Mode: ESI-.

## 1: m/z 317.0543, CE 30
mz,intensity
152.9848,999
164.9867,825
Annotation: Best ion formula, uncertain: C9H17O10S-. A better scan would help confirm this. Much of the strong signal is not assigned to this ion. Eluted at 1.1 min.

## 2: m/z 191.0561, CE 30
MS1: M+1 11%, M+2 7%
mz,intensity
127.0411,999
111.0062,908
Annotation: Best ion formula, uncertain: C7H11O6-. A better scan would help confirm this. Eluted at 1.1 min.

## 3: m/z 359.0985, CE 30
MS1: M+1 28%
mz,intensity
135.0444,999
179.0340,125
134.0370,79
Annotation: Likely formula C15H20O10 ([M-H]-, ion C15H19O10-). Estimated probability 0.74. Eluted at 1.0 min.
Peaks:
- 179.0340 = C9H7O4-
- 135.0444 = C8H7O2-

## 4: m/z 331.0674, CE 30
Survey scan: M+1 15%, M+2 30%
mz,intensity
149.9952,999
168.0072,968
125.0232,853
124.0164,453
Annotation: Likely formula C13H16O10 ([M-H]-, ion C13H15O10-). A better scan would help confirm this. Estimated probability 0.83. Eluted at 1.0 min.
Structure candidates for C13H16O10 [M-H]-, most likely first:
- 4-Glucogallic acid, O=C(O)c1cc(O)c(OC2OC(CO)C(O)C(O)C2O)c(O)c1 (33%)
- 3-Glucogallic acid, O=C(O)c1cc(O)c(O)c(OC2OC(CO)C(O)C(O)C2O)c1 (10%)
- O=C(O)c1c(O)cc(O)cc1OC1OC(CO)C(O)C(O)C1O (3%)
- something else (54%)
Peaks:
- 125.0232 = C6H5O3-
- 124.0164 = C6H4O3-•

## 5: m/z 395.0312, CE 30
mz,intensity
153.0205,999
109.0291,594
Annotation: Ion formula C13H15O12S-; adduct and structure open. A better scan would help confirm this. Eluted at 1.0 min.

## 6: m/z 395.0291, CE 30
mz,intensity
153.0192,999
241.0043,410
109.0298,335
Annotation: Ion formula C13H15O12S-; adduct and structure open. Estimated probability 0.99. Eluted at 1.0 min.
Peaks:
- 153.0192 = C7H5O4-
- 109.0298 = C6H5O2-

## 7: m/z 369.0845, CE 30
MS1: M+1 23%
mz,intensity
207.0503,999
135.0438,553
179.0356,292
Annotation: Likely formula C16H18O10 ([M-H]-, ion C16H17O10-). Estimated probability 0.83. Eluted at 1.0 min.
Structure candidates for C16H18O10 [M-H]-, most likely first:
- O=C(C=Cc1ccc(O)c(O)c1)OC1CC(O)(C(=O)O)C(O)C(O)C1O (21%)
- O=C(C=Cc1ccc(O)c(O)c1)OC1C(O)C(O)CC(O)(C(=O)O)C1O (in silico) (9%)
- something else (70%)
Peaks:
- 207.0503 = C7H11O7-
- 179.0356 = C9H7O4-

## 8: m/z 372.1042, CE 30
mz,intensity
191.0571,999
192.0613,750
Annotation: Best ion formula, uncertain: C16H19O10-. What was isolated is the M+1 isotope of that ion. Eluted at 1.0 min.

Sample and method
Organism: Ipomoea batatas
Instrument: Shimadzu LCMS-9030
Sample: method: reversed-phase C18, negative mode, Shimadzu LCMS-9030 qTOF; material: leaves; extract: 80% methanol; strain: Blesbok; sample source: leaves Biological Replication
Project: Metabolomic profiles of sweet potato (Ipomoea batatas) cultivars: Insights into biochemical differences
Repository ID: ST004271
